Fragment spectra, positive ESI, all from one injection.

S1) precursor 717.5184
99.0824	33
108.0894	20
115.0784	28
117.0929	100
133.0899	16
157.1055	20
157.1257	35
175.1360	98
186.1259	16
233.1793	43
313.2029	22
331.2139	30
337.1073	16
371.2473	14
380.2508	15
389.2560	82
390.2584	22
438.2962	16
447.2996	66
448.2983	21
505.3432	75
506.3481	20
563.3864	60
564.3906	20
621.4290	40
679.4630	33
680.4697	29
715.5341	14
Fragments with one fitting formula: 117.0929 C6H13O2+, 99.0824 C6H11O+. tR 9.2 min.

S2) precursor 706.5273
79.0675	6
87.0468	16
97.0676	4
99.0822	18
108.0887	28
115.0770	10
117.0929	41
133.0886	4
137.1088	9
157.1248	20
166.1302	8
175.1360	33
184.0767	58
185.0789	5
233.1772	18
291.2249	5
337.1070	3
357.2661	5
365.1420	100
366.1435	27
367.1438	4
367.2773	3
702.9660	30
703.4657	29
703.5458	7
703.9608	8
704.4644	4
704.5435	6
Fragments with one fitting formula: 137.1088 C8H13N2+, 117.0929 C6H13O2+, 99.0822 C6H11O+. tR 9.2 min.

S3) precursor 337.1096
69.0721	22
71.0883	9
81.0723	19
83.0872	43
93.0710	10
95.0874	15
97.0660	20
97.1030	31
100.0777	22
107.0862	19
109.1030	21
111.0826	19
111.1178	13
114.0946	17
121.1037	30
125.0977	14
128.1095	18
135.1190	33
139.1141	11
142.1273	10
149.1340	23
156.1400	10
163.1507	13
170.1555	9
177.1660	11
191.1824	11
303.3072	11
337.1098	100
Fragments with one fitting formula: 149.1340 C11H17+, 109.1030 C8H13+, 100.0777 C5H10NO+, 97.1030 C7H13+, 83.0872 C6H11+. tR 9.2 min.

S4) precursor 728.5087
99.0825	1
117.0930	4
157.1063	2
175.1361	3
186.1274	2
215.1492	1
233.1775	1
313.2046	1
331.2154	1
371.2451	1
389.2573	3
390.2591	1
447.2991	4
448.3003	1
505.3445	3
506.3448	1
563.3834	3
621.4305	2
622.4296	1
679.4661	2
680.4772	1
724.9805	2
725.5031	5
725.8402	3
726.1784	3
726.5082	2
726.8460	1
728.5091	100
Fragments with one fitting formula: 117.0930 C6H13O2+, 99.0825 C6H11O+. tR 9.2 min.

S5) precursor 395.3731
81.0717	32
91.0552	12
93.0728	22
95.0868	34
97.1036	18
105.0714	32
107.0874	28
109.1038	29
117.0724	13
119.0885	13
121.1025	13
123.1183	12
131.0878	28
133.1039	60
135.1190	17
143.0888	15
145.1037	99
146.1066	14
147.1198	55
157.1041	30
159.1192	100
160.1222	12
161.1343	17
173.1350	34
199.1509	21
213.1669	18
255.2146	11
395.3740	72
Fragments with one fitting formula: 123.1183 C9H15+, 121.1025 C9H13+, 107.0874 C8H11+, 95.0868 C7H11+, 81.0717 C6H9+. tR 9.3 min.

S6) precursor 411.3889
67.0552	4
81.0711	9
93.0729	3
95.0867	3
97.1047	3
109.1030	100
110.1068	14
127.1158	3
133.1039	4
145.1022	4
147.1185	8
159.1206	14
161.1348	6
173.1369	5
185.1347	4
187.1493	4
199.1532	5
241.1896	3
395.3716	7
Ion C26H51O3+, likely [M+H]+ of C26H50O3; structure open. This scan alone may not settle the call. Estimated probability 0.84. tR 9.3 min.

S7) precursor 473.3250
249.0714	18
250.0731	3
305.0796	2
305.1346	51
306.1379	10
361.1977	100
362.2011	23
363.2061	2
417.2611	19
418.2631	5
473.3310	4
Ion C29H46O3P+, likely [M+H]+ of C29H45O3P; structure open. tR 9.3 min.

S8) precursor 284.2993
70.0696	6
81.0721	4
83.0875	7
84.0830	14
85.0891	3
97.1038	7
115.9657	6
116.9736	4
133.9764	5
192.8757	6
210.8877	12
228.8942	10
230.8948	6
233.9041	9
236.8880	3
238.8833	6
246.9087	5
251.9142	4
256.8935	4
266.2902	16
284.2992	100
Likely inorganic or metal-containing ion. This scan alone may not settle the call. Estimated probability 0.76. tR 9.4 min.

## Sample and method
Sample origin: Homo sapiens
Instrument: maXis
Preparation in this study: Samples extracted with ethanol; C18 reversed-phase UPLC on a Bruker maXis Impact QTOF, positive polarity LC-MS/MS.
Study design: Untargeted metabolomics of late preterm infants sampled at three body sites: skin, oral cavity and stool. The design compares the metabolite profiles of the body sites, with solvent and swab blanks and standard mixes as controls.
Method: C18 RP-UPLC maXis Impact positive mode
Clinical group: healthy late preterm infant
Material: oral cavity swab
Accession: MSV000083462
